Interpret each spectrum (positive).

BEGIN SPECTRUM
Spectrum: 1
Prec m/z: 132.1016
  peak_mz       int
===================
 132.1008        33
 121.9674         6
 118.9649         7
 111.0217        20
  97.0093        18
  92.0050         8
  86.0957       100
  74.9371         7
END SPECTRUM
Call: Ion C6H14NO2+, likely [M+H]+ of C6H13NO2; structure open. This scan alone may not settle the call. Elutes at 12.9 min.
Peak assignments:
  86.0957 = C5H12N+ (CH2O2 lost)
  132.1008 = C6H14NO2+ precursor
Structure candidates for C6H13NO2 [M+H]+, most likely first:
  0.26 Leucine, CC(C)CC(N)C(=O)O
  0.05 Isoleucine, CCC(C)C(N)C(=O)O
  0.69 none of these

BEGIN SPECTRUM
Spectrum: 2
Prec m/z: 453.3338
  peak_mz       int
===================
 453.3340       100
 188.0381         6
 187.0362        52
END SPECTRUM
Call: Ion formula probably C28H46NaO3+. Elutes at 12.9 min.
Peak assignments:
  187.0362 = C9H8NaO3+
  453.3340 = C28H46NaO3+ precursor
Structure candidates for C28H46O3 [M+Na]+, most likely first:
  0.11 Cc1c(O)cc2c(c1C=O)OC(C)(CCCC(C)CCCC(C)CCCC(C)C)CC2
  0.10 Cc1cc(O)c(C=O)c2c1OC(C)(CCCC(C)CCCC(C)CCCC(C)C)CC2
  0.06 CC(=O)c1c(O)ccc2c1OC(C)(CCCC(C)CCCC(C)CCCC(C)C)CC2
  0.04 CC(=O)c1cc2c(cc1O)OC(C)(CCCC(C)CCCC(C)CCCC(C)C)CC2
  0.69 none of these

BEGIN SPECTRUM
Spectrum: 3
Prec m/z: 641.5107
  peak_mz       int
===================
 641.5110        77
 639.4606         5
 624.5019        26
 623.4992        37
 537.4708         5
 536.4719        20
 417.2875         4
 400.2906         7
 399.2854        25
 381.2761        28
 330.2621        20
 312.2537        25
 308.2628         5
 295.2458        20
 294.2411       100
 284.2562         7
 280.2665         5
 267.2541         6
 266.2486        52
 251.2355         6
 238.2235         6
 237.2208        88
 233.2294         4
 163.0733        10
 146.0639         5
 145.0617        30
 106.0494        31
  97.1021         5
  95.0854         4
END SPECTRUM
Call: Ion C36H69N2O7+, likely [M+H]+ of C36H68N2O7; structure open. Likely class: Carboxylic acids and derivatives. Elutes at 12.9 min.
Peak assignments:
  95.0854 = C7H11+
  106.0494 = C3H8NO3+
  237.2208 = C16H29O+
  251.2355 = C17H31O+
  294.2411 = C18H32NO2+
  312.2537 = C21H32N2+•
  330.2621 = C18H36NO4+
  623.4992 = C36H67N2O6+ (H2O lost)
  641.5110 = C36H69N2O7+ precursor
Structure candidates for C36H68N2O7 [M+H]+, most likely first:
  0.14 Topostin D (D640), CCCCCCCCCCCCCC(CC(=O)NCC(=O)NC(CO)C(=O)O)OC(=O)CCCCCCCCCCCC(C)C
  0.14 CC(C)CCCCCCCCCCCC(=O)OC(CCCCCCCCCCC(C)C)CC(=O)NCC(=O)NC(CO)C(=O)O
  0.04 NAGlySer 15:0/16:0, CCCCCCCCCCCCCCC(=O)OC(CCCCCCCC)CCCCCCC(=O)NCC(=O)NC(CO)C(=O)O
  0.68 none of these

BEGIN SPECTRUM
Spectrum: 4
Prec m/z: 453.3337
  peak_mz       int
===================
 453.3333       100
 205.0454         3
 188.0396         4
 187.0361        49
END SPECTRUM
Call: Ion formula probably C28H46NaO3+. Elutes at 12.9 min.
Peak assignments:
  187.0361 = C9H8NaO3+
  453.3333 = C28H46NaO3+ precursor
Structure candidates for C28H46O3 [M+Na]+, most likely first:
  0.11 Cc1c(O)cc2c(c1C=O)OC(C)(CCCC(C)CCCC(C)CCCC(C)C)CC2
  0.10 Cc1cc(O)c(C=O)c2c1OC(C)(CCCC(C)CCCC(C)CCCC(C)C)CC2
  0.06 CC(=O)c1c(O)ccc2c1OC(C)(CCCC(C)CCCC(C)CCCC(C)C)CC2
  0.04 CC(=O)c1cc2c(cc1O)OC(C)(CCCC(C)CCCC(C)CCCC(C)C)CC2
  0.69 none of these

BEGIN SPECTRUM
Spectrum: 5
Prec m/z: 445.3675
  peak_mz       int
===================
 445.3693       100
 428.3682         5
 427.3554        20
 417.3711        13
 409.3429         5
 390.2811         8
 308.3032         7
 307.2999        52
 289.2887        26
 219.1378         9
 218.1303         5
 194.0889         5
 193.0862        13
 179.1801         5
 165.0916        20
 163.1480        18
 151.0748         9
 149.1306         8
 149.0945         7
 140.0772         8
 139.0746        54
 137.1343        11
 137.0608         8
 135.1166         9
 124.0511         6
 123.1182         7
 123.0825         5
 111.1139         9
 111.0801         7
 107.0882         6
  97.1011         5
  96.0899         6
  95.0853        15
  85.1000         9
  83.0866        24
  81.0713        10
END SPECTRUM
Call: Precursor loses H2O to 427.3554, CO to 417.3711. Fragments with one fitting formula: 163.1480 C12H19+, 135.1166 C10H15+, 111.0801 C7H11O+, 97.1011 C7H13+, 95.0853 C7H11+. Elutes at 12.9 min.

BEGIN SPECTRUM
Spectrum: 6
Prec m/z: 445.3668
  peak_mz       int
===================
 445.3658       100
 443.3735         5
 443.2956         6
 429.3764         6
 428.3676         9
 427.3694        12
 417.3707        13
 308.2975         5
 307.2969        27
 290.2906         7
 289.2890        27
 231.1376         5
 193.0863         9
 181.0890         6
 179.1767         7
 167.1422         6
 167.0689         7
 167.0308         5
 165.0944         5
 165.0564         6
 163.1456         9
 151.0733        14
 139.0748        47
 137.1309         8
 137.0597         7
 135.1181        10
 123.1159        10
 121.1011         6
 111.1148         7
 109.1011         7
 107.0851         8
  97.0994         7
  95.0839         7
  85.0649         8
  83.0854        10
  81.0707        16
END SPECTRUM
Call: Ion formula probably C29H49O3+. Elutes at 13.0 min.

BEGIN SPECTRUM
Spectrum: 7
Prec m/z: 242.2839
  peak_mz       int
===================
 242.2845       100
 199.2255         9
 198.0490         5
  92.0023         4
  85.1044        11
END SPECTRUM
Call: The ion is C16H36N+. Elutes at 13.0 min.

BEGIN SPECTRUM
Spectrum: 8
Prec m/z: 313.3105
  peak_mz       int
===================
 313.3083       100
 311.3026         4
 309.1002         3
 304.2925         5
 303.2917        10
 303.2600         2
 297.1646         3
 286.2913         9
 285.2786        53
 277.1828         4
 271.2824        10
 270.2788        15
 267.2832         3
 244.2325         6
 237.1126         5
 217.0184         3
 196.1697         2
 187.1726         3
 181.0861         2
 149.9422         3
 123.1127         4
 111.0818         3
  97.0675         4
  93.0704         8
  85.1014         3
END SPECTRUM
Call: Ion C20H41O2+, likely [M+H]+ of C20H40O2; structure open. Likely class: Fatty Acyls. Elutes at 13.0 min.
Peak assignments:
  85.1014 = C6H13+
  93.0704 = C7H9+
  285.2786 = C18H37O2+ (C2H4 lost)
  313.3083 = C20H41O2+ precursor
Structure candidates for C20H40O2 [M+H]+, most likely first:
  0.47 ethyl stearate, CCCCCCCCCCCCCCCCCC(=O)OCC
  0.53 none of these

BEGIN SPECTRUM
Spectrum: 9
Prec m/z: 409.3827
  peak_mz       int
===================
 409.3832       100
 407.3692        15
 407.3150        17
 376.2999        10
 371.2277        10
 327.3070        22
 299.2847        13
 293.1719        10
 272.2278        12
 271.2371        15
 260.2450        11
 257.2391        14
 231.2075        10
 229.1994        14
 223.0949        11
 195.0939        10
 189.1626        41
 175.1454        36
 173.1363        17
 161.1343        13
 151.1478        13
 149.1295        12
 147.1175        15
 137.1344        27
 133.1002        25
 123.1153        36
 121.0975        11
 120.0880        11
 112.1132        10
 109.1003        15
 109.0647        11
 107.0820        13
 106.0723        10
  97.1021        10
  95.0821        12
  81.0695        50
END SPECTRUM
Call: Ion formula probably C30H49+. Much of the strong signal is not assigned to this ion. Elutes at 13.0 min.

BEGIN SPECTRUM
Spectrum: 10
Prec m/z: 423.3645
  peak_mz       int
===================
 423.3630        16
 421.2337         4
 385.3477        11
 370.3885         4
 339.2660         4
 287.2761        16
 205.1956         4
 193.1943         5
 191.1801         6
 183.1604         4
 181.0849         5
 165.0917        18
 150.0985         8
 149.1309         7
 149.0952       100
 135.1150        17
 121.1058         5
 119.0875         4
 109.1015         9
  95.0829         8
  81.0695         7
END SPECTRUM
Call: Fragments with one fitting formula: 149.0952 C10H13O+, 81.0695 C6H9+. Elutes at 13.0 min.

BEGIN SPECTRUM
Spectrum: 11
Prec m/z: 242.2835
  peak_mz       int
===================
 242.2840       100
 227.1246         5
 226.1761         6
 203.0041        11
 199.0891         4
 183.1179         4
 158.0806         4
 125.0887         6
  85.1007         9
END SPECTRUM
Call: Ion formula probably C16H36N+. Elutes at 13.0 min.

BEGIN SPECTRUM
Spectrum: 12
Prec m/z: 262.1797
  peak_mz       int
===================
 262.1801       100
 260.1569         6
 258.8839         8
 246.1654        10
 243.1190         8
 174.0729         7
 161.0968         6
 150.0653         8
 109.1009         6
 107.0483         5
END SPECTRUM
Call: Ion formula probably C16H24NO2+. Elutes at 13.0 min.

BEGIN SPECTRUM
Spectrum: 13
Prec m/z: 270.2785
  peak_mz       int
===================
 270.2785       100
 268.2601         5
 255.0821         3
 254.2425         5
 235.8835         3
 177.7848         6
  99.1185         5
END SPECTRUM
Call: Ion formula probably C17H36NO+. This scan alone may not settle the call. Elutes at 13.0 min.

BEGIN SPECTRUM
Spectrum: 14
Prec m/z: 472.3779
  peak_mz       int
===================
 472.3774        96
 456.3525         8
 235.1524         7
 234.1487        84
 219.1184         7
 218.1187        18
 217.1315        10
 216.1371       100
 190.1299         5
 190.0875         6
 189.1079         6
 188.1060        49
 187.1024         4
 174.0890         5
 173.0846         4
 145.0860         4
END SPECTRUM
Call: Ion formula probably C30H50NO3+. Elutes at 13.1 min.
Peak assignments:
  145.0860 = C7H13O3+
  188.1060 = C12H14NO+
  216.1371 = C14H18NO+
  234.1487 = C14H20NO2+
  472.3774 = C30H50NO3+ precursor

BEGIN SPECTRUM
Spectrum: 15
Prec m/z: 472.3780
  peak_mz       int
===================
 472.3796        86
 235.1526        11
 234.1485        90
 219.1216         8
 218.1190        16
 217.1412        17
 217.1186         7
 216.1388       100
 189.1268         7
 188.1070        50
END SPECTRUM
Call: Ion formula probably C30H50NO3+. This scan alone may not settle the call. Elutes at 13.1 min.

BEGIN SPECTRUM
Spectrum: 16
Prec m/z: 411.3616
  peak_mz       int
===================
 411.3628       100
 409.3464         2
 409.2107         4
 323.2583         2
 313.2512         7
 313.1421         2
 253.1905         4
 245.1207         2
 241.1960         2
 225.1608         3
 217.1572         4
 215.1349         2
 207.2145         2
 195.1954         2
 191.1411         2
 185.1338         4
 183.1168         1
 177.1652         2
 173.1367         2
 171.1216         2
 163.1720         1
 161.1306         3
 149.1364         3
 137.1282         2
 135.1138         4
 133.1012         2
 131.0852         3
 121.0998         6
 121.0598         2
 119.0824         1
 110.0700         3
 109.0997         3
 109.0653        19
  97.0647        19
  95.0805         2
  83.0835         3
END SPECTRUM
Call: Ion formula probably C29H47O+. Elutes at 13.1 min.
Peak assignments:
  97.0647 = C6H9O+
  109.0653 = C7H9O+
  121.0998 = C9H13+
  131.0852 = C10H11+
  133.1012 = C10H13+
  183.1168 = C14H15+
  217.1572 = C15H21O+
  313.2512 = C22H33O+ (C7H14 lost)
  411.3628 = C29H47O+ precursor
Structure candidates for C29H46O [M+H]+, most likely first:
  0.17 Stigmasta-4,22-dien-3-one, CCC(C=CC(C)C1CCC2C3CCC4=CC(=O)CCC4(C)C3CCC12C)C(C)C
  0.07 CC(C)=C(C)CCC(C)C1CCC2C3C(C)CC4=CC(=O)CCC4(C)C3CCC12C
  0.03 CC=C(CCC(C)C1CCC2C3CCC4=CC(=O)CCC4(C)C3CCC12C)C(C)C
  0.03 CCC(=CCC(C)C)C(C)C1CCC2C3CCC4=CC(=O)CCC4(C)C3CCC12C
  0.70 none of these

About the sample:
Organism: Mus musculus
Acquired on: maXis
Preparation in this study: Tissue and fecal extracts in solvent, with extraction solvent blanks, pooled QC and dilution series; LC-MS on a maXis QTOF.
Dataset: CalTech murine model autism study
